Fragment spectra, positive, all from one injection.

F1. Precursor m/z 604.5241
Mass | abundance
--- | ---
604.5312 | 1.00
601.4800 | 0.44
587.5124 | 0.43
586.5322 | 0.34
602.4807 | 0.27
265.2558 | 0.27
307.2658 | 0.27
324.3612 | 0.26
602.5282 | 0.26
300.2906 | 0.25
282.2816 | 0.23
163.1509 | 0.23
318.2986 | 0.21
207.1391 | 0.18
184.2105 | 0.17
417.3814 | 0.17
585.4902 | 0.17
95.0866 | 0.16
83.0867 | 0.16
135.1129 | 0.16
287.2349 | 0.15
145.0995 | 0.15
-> Small ions: 95.0866 C7H11+, 83.0867 C6H11+. Eluted at 776 s.

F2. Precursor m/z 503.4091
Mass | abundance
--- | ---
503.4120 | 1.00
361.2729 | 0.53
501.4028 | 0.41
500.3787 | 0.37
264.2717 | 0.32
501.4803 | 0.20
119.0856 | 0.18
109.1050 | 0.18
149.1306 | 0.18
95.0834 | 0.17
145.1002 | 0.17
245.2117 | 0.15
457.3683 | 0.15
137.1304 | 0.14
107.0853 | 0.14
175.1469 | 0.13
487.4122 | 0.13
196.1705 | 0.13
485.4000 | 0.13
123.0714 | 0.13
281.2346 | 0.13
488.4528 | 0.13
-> Ion formula probably C32H55O4+. Eluted at 729 s.

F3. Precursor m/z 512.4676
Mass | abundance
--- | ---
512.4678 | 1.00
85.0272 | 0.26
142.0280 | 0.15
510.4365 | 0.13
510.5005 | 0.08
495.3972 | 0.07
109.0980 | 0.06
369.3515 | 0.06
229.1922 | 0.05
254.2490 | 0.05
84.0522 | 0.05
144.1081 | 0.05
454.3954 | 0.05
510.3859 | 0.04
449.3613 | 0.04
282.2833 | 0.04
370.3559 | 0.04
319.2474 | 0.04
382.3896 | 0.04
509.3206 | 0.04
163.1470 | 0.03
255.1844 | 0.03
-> Ion formula probably C31H62NO4+. Eluted at 721 s.

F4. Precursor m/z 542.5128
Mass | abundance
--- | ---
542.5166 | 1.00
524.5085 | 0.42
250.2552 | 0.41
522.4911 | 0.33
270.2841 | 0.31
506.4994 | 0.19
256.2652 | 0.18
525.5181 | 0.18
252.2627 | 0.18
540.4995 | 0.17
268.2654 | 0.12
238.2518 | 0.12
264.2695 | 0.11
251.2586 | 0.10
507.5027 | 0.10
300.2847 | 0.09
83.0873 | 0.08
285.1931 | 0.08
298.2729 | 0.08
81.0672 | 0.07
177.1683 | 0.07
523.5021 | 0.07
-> Ion formula C33H68NO4+; adduct and structure open. This scan alone may not settle the call. Eluted at 778 s.

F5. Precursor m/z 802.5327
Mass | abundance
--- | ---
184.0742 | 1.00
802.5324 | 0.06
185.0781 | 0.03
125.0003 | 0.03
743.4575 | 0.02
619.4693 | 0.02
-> Ion formula probably C44H78NNaO8P+. This scan alone may not settle the call. Eluted at 770 s.

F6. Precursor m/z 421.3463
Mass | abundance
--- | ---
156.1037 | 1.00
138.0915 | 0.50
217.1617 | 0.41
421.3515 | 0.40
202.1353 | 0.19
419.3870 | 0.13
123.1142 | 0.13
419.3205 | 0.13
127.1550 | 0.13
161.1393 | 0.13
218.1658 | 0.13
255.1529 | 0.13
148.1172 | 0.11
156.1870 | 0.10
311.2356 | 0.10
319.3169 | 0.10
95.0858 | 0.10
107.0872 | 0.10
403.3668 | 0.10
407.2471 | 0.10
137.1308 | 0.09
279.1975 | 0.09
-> Small ions: 161.1393 C6H17N4O+, 95.0858 C7H11+. Eluted at 720 s.

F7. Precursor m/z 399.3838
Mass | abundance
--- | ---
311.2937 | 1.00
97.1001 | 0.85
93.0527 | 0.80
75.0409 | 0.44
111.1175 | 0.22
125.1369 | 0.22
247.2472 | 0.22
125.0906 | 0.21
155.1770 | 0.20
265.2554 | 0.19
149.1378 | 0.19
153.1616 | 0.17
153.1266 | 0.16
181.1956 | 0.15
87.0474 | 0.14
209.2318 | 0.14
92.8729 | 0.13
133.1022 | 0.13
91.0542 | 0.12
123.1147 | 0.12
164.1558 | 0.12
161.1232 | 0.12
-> Ion formula probably C25H51O3+. Some main peaks are unassigned, so the spectrum may be mixed. Eluted at 738 s.

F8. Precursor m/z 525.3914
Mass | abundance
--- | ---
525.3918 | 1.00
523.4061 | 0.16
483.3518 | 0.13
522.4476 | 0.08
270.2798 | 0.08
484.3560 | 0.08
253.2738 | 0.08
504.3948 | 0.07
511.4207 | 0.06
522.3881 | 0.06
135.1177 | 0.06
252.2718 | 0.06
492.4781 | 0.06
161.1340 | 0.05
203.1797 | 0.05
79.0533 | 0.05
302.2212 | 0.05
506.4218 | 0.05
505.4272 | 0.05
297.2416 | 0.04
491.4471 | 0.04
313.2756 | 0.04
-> Small ions: 161.1340 C12H17+, 135.1177 C10H15+. Eluted at 733 s.

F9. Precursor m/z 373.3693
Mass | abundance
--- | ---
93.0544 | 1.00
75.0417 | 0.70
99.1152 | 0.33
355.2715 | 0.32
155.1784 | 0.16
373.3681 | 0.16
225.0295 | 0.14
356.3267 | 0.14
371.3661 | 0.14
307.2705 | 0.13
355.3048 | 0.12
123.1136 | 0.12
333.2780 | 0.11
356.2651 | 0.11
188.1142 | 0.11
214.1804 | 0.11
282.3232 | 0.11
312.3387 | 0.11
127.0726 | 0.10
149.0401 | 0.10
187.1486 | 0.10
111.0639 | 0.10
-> Small ions: 93.0544 C3H9O3+. Eluted at 735 s.

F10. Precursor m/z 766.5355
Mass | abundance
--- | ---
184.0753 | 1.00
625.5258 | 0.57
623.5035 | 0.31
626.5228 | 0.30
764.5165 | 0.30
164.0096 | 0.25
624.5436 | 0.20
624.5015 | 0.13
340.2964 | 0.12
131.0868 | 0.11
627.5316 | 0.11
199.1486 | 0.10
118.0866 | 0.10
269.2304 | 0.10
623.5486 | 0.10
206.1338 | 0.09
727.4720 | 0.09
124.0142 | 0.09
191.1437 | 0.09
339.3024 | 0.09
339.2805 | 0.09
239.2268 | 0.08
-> Ion formula probably C43H77NO8P+. Eluted at 818 s.
Peak assignments: 199.1486 = C15H19+; 191.1437 = C13H19O+; 184.0753 = C12H10NO+; 131.0868 = C10H11+; 118.0866 = C5H12NO2+

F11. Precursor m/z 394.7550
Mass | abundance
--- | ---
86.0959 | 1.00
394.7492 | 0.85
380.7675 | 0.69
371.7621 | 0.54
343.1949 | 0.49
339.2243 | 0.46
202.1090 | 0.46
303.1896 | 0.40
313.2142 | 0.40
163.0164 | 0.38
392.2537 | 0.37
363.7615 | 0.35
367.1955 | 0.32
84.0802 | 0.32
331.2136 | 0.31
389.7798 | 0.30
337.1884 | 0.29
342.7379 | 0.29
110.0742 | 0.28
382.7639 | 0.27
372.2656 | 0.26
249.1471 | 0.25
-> Small ions: 86.0959 C5H12N+, 84.0802 C5H10N+. Often a marker: 86.0959 (leucine or isoleucine immonium), 84.0802 (lysine or pipecolate immonium); isomers are possible. Eluted at 886 s.

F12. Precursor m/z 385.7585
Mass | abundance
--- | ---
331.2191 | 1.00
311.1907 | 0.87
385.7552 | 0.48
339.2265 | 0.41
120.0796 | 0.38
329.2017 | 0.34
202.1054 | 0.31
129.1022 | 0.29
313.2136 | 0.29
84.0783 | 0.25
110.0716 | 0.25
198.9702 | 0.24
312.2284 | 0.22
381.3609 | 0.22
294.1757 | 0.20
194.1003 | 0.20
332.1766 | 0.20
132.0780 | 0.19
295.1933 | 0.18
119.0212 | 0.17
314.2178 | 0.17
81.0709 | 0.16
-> Small ions: 81.0709 C6H9+. Eluted at 886 s.

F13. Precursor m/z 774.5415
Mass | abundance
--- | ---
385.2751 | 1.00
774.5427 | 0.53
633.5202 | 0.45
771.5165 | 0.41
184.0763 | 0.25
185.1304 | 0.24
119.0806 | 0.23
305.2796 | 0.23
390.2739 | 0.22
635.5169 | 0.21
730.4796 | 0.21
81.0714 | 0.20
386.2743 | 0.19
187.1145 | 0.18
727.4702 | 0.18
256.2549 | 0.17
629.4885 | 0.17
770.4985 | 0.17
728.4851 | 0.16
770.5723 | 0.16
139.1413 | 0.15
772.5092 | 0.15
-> Ion formula C45H77NO7P+; adduct and structure open. This scan alone may not settle the call. Eluted at 818 s.

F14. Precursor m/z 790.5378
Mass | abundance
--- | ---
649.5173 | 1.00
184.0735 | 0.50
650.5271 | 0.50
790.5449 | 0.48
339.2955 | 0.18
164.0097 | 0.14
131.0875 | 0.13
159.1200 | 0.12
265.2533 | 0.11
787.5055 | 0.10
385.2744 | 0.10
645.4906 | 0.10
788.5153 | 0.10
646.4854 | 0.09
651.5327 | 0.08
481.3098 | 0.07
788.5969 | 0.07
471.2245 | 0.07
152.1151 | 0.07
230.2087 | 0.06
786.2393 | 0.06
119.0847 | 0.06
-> Ion formula C45H77NO8P+; adduct and structure open. Eluted at 779 s.

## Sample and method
Sample origin: Mus musculus
Acquired on: maXis
This injection: genotype: Cd8a knockout; strain: C57Bl/6; extract: ethanol-water (9:1); time: 6 months; antibiotics: none; material: feces; treatment: high-fat diet; health: NASH, obesity, CD8KO; method: reverse phase C18, ESI positive, maXis Impact HD
Study: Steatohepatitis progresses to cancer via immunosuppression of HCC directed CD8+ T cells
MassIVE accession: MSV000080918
